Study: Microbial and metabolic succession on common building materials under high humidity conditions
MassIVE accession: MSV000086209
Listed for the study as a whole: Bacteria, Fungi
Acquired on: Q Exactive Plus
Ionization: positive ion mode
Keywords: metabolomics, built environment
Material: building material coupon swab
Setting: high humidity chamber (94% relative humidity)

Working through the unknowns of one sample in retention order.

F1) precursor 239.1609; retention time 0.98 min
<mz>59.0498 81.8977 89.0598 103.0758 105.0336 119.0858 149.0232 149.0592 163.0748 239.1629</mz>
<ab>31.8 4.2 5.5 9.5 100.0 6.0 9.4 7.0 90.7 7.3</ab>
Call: Best ion formula, uncertain: C12H24NaO3+. This ion alone may not settle the call.

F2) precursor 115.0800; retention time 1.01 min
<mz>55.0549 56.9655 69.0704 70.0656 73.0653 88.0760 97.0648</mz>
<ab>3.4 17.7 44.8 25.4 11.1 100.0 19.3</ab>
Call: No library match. Formula: undetermined.

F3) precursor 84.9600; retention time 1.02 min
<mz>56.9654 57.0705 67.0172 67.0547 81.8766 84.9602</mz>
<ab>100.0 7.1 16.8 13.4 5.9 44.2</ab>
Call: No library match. Formula: undetermined. Mass differences fit CO to 56.9654.

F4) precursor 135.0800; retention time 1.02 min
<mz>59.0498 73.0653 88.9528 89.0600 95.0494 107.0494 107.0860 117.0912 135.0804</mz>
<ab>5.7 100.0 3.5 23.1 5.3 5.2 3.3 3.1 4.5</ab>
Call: The ion is C9H11O+.

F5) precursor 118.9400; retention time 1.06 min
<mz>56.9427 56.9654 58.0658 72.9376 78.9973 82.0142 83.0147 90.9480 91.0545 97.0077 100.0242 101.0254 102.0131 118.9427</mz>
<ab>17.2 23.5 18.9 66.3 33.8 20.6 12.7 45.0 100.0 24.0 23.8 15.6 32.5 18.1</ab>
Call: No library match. Formula: undetermined.

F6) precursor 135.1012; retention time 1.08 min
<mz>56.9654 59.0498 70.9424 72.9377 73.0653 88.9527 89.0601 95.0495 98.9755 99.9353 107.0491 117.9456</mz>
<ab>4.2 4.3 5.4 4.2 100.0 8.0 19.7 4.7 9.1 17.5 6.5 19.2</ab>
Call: [M+H]+ of C6H14O3, probably 2-(2-Ethoxyethoxy)ethanol, CCOCCOCCO. Likely class: Organooxygen compounds. Estimated probability 0.78.
Annotated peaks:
  89.0601: C4H9O2+ (loss of C2H6O)
  73.0653: C4H9O+ (*CCOCC)
  59.0498: C3H7O+ (loss of C3H8O2)
Possible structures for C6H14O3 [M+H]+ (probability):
  2-(2-Ethoxyethoxy)ethanol, CCOCCOCCO: 0.78
  other: 0.22

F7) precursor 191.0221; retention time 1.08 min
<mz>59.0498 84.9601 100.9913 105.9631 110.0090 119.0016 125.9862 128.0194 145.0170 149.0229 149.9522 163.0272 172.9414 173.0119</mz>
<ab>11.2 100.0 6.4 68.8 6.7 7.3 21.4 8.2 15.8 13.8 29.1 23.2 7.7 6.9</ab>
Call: Probably not a sample metabolite as such: calcium adduct ion, CaC5H11O5+. Estimated probability 0.63.

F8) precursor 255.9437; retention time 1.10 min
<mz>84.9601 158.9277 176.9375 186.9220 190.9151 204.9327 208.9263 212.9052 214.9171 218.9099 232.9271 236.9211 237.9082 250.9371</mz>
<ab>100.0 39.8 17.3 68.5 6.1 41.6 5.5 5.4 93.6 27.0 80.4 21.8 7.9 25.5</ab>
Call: Likely inorganic or metal-containing ion. Estimated probability 0.80.

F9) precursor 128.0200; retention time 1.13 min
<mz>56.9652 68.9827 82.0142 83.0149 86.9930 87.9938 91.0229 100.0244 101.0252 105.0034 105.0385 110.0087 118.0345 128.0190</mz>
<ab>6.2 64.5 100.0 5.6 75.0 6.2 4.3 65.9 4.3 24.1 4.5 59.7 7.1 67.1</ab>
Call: Probably not a sample metabolite as such: magnesium adduct ion, MgC3H6NO3+. Estimated probability 0.56.

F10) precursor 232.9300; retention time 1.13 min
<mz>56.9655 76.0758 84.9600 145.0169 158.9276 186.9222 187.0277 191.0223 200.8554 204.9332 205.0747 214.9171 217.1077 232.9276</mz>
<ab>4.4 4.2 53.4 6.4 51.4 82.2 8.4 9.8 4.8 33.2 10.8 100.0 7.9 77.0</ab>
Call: Likely inorganic or metal-containing ion. Estimated probability 0.80.

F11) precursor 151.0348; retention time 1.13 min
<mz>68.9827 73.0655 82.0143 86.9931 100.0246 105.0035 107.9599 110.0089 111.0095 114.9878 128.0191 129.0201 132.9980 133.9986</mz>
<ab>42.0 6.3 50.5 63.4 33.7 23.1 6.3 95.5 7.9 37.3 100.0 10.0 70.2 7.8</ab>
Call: Probably not a sample metabolite as such: magnesium adduct ion, MgC5H7N2O2+. A better scan would help confirm this. Estimated probability 0.73.

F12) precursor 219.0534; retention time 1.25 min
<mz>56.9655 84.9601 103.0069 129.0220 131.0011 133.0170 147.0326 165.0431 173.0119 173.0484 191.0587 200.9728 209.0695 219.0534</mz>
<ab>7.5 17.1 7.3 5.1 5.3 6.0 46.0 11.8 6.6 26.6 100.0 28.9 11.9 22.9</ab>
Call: Probably not a sample metabolite as such: calcium adduct ion, CaC8H14NO2Na+. Estimated probability 0.74.

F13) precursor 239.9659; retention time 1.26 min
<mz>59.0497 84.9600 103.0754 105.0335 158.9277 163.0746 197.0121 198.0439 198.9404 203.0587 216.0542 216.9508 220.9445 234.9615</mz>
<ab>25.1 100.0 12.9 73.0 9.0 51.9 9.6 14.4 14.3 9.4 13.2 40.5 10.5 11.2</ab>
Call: Likely inorganic or metal-containing ion. A better scan would help confirm this. Estimated probability 0.78.

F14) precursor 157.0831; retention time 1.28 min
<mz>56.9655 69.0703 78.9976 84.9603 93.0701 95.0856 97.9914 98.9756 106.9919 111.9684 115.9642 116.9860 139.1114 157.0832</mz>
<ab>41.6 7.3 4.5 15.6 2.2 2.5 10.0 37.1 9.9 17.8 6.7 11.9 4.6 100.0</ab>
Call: Best ion formula, uncertain: C6H14NaO3+. A better scan would help confirm this. Much of the strong signal is not assigned to this ion.

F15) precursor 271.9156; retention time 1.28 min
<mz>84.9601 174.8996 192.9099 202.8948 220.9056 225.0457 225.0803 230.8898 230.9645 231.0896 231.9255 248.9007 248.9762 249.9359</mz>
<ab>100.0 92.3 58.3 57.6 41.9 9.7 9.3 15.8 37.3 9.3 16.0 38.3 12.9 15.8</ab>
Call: Likely inorganic or metal-containing ion. Estimated probability 0.80.
